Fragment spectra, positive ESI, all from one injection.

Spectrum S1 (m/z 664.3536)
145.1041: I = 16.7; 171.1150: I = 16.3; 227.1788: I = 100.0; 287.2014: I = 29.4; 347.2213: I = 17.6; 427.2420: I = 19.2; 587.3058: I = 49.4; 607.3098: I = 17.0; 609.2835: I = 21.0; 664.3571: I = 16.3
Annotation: Best ion formula, uncertain: C31H54NO14+. Another ion of the same compound would help confirm this. RT = 5.8 min.
Fragment ions: m/z 227.1788 C17H23+; m/z 287.2014 C19H27O2+; m/z 347.2213 C21H31O4+; m/z 587.3058 C29H47O12+ loss of C2H7NO2; m/z 664.3571 C31H54NO14+ (precursor)

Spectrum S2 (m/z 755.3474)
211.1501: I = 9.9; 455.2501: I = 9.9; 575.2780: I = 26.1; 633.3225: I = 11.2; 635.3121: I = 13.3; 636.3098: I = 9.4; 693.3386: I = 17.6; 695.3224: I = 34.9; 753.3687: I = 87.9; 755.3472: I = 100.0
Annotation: Best ion formula, uncertain: C35H56NaO16+. Another ion of the same compound would help confirm this. RT = 5.7 min

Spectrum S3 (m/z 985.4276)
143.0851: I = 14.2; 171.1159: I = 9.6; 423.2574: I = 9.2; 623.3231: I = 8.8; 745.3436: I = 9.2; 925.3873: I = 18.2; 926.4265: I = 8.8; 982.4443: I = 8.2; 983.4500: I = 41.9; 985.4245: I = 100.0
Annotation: Low-mass fragments fit 171.1159 C13H15+, 143.0851 C11H11+. Formula: undetermined. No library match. RT = 5.8 min

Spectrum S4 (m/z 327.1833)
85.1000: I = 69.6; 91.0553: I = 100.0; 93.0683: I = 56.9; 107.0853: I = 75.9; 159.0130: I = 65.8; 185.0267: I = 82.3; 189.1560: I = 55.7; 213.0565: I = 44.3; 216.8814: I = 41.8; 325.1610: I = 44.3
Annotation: Low-mass fragments fit 107.0853 C8H11+. Formula: undetermined. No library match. RT = 5.5 min

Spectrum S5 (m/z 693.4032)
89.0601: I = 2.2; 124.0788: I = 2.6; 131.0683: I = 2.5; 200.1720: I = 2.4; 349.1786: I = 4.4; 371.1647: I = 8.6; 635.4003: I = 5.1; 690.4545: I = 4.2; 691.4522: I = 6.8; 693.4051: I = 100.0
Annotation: Best ion formula, uncertain: C32H62NaO14+. Another ion of the same compound would help confirm this. RT = 5.7 min

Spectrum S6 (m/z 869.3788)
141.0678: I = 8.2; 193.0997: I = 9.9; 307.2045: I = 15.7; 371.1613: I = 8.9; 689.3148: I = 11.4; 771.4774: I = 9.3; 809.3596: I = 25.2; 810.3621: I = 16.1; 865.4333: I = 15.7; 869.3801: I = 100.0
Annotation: Best ion formula, uncertain: C40H62NaO19+. RT = 5.5 min.
Fragment ions: m/z 193.0997 C15H13+; m/z 689.3148 C34H50NaO13+; m/z 869.3801 C40H62NaO19+ (precursor)

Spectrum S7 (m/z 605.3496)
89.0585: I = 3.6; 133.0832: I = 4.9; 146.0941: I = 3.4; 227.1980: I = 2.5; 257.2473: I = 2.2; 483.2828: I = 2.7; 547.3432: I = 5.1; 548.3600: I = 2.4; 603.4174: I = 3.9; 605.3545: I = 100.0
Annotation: Low-mass fragments fit 89.0585 C4H9O2+. Formula: undetermined. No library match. RT = 5.7 min

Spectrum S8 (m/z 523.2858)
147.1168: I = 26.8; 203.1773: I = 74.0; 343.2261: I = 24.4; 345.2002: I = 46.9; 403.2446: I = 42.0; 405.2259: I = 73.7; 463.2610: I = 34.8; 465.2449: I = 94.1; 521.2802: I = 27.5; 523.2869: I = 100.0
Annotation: Ion C26H44NaO9+, likely [M+Na]+ of C26H44O9; structure open. RT = 5.8 min.
Fragment ions: m/z 147.1168 C11H15+

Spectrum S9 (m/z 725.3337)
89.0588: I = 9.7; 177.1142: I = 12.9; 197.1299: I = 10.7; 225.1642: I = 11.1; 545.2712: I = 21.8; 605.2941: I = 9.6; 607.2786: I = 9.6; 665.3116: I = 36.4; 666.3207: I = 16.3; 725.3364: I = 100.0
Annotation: Best ion formula, uncertain: C34H54NaO15+. A better scan would help confirm this. RT = 5.5 min

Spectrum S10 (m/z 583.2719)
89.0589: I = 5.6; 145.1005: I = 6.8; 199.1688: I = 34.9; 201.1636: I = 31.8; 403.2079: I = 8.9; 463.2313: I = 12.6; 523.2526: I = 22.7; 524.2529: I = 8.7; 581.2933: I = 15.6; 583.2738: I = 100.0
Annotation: Best ion formula, uncertain: C27H44NaO12+. RT = 5.6 min.
Fragment ions: m/z 89.0589 C4H9O2+; m/z 145.1005 C11H13+; m/z 199.1688 C12H23O2+; m/z 201.1636 C15H21+; m/z 403.2079 C21H32NaO6+; m/z 583.2738 C27H44NaO12+ (precursor)

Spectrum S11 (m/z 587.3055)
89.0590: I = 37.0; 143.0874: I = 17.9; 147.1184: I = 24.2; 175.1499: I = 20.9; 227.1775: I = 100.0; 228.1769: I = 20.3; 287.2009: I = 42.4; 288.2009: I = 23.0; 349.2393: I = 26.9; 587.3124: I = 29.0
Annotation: Best ion formula, uncertain: C29H47O12+. A better scan would help confirm this. RT = 5.8 min

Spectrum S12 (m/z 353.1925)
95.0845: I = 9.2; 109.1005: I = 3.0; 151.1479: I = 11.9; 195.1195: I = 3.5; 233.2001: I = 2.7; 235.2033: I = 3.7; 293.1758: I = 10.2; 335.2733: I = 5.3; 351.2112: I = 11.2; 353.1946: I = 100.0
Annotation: Best ion formula, uncertain: C17H30NaO6+. A better scan would help confirm this. RT = 5.8 min

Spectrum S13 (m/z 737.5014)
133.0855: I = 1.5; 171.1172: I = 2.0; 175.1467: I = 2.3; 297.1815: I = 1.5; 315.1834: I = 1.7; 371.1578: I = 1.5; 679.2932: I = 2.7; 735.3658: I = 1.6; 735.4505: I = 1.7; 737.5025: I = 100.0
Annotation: Best ion formula, uncertain: C36H74NaO13+. Another ion of the same compound would help confirm this. RT = 5.5 min

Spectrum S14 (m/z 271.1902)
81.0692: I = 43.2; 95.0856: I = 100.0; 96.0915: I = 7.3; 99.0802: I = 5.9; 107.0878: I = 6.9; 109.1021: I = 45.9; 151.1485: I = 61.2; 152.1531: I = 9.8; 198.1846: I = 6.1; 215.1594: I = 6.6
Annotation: Ion C15H27O4+, likely [M+H]+ of C15H26O4; structure open. A better scan would help confirm this. RT = 5.6 min.
Fragment ions: m/z 81.0692 C6H9+; m/z 95.0856 C7H11+; m/z 99.0802 C6H11O+; m/z 151.1485 C11H19+

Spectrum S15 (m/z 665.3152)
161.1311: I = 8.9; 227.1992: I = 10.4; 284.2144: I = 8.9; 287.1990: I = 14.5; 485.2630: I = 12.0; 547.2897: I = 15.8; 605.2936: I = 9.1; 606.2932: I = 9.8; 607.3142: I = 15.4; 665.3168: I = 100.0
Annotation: Best ion formula, uncertain: C32H50NaO13+. RT = 5.5 min

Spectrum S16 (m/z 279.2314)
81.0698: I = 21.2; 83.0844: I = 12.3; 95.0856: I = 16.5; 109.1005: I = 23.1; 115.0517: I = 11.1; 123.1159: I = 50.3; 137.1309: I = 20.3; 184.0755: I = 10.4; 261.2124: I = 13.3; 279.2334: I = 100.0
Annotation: Low-mass fragments fit 123.1159 C9H15+, 109.1005 C8H13+, 95.0856 C7H11+, 83.0844 C6H11+, 81.0698 C6H9+. Candidate ion formulas, none certain: C18H31O2+ (score 0.41, explains 38%). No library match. RT = 5.7 min

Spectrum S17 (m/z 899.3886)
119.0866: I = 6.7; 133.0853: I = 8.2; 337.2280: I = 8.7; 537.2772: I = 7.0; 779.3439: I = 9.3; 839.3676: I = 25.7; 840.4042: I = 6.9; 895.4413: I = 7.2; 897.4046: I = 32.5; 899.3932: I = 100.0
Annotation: Best ion formula, uncertain: C41H64NaO20+. A better scan would help confirm this. RT = 5.7 min.
Fragment ions: m/z 537.2772 C21H45O15+; m/z 899.3932 C41H64NaO20+ (precursor)

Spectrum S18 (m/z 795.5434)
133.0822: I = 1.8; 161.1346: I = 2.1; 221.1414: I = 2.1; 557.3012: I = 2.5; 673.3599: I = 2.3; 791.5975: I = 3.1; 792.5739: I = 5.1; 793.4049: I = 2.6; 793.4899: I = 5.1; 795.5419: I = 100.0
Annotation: Best ion formula, uncertain: C39H80NaO14+. Another ion of the same compound would help confirm this. RT = 5.8 min

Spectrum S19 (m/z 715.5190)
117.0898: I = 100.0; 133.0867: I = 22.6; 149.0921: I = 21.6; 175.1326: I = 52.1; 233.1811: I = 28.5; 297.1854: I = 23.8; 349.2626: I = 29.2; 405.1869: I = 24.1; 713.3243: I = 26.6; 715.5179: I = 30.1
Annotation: Composition C36H75O13+; not identified further. A better scan would help confirm this. RT = 5.5 min

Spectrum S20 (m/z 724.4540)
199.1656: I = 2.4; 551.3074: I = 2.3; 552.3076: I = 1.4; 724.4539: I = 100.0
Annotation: Best ion formula, uncertain: C34H68NaO14+. The selected precursor is its M+1 isotope peak. RT = 5.6 min

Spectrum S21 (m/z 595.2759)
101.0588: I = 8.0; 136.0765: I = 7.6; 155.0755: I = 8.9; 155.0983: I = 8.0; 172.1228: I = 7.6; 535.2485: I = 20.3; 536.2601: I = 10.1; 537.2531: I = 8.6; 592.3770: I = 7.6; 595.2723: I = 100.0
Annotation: Best ion formula, uncertain: C28H44NaO12+. A better scan would help confirm this. RT = 5.5 min

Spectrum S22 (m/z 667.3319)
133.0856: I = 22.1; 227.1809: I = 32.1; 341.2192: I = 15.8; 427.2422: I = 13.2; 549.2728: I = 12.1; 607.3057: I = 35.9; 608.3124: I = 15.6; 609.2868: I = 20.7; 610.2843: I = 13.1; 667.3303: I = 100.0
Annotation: Best ion formula, uncertain: C32H52NaO13+. A better scan would help confirm this. RT = 5.7 min

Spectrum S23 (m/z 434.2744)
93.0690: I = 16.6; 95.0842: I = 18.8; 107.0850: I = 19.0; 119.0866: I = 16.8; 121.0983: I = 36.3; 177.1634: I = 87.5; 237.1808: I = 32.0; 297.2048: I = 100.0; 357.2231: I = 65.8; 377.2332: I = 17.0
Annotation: Composition C21H40NO8+; not identified further. A better scan would help confirm this. RT = 5.7 min

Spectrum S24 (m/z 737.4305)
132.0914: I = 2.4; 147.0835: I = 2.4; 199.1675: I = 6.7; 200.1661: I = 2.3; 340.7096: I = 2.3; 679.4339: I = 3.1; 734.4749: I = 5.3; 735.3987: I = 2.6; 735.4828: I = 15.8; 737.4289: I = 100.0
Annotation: Composition C34H66NaO15+; not identified further. Another ion of the same compound would help confirm this. RT = 5.7 min

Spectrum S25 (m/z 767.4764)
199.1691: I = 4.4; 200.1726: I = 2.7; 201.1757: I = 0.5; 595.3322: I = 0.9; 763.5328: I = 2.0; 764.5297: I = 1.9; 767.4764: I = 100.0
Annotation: Tentatively CCCCCCCCCC(=O)OCCOCCOCCOCCOCCOCCOCCOCCOCCOCCOCCOCCOCCO (C36H72O15, [M+Na]+). RT = 5.6 min

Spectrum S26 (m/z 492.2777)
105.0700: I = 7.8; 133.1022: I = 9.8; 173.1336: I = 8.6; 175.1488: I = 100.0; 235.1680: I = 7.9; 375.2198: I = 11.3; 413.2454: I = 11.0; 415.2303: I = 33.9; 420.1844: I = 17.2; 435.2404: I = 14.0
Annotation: Ion C23H42NO10+, likely [M+NH4]+ of C23H38O10; structure open. A better scan would help confirm this. RT = 5.5 min.
Fragment ions: m/z 105.0700 C8H9+; m/z 175.1488 C13H19+; m/z 235.1680 C15H23O2+; m/z 415.2303 C21H35O8+ loss of C2H7NO2; m/z 420.1844 C18H30NO10+ loss of C5H12

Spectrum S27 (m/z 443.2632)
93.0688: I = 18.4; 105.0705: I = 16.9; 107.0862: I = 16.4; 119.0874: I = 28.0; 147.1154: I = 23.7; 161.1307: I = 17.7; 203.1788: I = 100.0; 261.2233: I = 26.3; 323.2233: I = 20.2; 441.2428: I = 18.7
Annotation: Best ion formula, uncertain: C23H39O8+. RT = 5.8 min

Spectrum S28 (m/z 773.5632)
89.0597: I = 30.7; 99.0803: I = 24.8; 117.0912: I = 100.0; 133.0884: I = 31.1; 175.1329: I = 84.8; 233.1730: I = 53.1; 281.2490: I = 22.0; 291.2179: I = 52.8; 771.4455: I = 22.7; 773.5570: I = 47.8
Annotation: Best ion formula, uncertain: C39H81O14+. A better scan would help confirm this. RT = 5.8 min

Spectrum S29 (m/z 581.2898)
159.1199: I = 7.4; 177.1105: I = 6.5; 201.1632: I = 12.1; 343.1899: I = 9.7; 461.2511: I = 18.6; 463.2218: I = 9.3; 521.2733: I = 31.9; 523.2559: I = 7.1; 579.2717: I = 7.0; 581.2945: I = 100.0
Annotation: Best ion formula, uncertain: C28H46NaO11+. A better scan would help confirm this. RT = 5.5 min

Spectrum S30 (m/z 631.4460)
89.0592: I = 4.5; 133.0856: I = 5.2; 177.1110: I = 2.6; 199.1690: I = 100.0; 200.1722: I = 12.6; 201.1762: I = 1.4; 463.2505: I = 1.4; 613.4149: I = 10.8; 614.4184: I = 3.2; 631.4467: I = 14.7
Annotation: Candidate ion formulas, none certain: C40H59N2O4+ (score 0.22, explains 79%). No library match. RT = 5.6 min

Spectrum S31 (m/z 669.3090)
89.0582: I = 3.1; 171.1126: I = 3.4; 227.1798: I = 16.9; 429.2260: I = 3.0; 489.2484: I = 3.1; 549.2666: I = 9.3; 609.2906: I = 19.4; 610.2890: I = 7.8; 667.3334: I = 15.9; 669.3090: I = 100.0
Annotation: Best ion formula, uncertain: C31H50NaO14+. RT = 5.7 min.
Fragment ions: m/z 227.1798 C17H23+; m/z 429.2260 C23H34NaO6+; m/z 669.3090 C31H50NaO14+ (precursor)

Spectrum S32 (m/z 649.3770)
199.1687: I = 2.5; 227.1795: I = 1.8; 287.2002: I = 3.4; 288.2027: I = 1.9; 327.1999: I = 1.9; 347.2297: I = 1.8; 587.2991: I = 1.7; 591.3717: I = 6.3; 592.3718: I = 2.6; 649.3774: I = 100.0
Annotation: Best ion formula, uncertain: C30H58NaO13+. A better scan would help confirm this. RT = 5.6 min.
Fragment ions: m/z 199.1687 C12H23O2+; m/z 227.1795 C17H23+; m/z 287.2002 C19H27O2+; m/z 327.1999 C14H31O8+; m/z 649.3774 C30H58NaO13+ (precursor)

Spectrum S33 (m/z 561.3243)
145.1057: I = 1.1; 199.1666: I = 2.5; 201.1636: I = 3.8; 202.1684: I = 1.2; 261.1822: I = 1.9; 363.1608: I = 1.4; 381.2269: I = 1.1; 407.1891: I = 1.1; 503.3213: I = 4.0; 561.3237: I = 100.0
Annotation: Tentatively CCCCCCCCCC(=O)OCCOCCOCCOCCOCCOCCOCCOCC(=O)O (C26H50O11, [M+Na]+). A better scan would help confirm this. RT = 5.6 min.
Chance of each structure for C26H50O11 [M+Na]+: CCCCCCCCCC(=O)OCCOCCOCCOCCOCCOCCOCCOCC(=O)O 0.69; something else 0.31
Fragment ions: m/z 201.1636 C15H21+; m/z 261.1822 C15H26NaO2+; m/z 363.1608 C14H28NaO9+; m/z 503.3213 C26H47O9+ loss of H3NaO2; m/z 561.3237 C26H50NaO11+ (precursor)

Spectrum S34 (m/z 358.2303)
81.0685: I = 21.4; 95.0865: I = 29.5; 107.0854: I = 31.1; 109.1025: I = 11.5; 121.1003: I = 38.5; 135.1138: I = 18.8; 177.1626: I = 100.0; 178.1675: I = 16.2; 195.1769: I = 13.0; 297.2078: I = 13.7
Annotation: Low-mass fragments fit 121.1003 C9H13+, 107.0854 C8H11+. Formula: undetermined. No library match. RT = 5.7 min

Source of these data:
Sample origin: Homo sapiens
Acquired on: maXis impact HD
Study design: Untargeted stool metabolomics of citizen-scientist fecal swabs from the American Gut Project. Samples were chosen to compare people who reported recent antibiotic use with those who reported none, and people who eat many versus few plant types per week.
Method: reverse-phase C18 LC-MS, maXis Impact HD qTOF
Extract: 90% ethanol-water
Material: stool (fecal swab)
Data set: American Gut Phase 1 - Metabolomics
MassIVE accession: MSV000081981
